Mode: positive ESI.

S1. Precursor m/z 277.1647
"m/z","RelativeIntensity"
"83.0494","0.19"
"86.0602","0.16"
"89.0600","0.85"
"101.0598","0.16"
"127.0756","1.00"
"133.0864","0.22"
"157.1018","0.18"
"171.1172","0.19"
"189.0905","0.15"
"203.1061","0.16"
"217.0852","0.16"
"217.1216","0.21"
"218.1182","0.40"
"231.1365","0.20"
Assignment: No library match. No formula scored well. Low-mass fragments fit 157.1018 C12H13+, 133.0864 C6H13O3+, 127.0756 C7H11O2+, 101.0598 C5H9O2+, 89.0600 C4H9O2+, 86.0602 C4H8NO+, 83.0494 C5H7O+. Commonly read as 133.0864 (polyethylene glycol unit), 89.0600 (polyethylene glycol unit), though other structures fit. Elutes at 5.3 min.

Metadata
Source given for the study: environmental samples
Instrument: Q Exactive
Setting: coral reef, Moorea
Material: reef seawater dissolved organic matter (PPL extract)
Extract: solid-phase extraction (PPL)
Project: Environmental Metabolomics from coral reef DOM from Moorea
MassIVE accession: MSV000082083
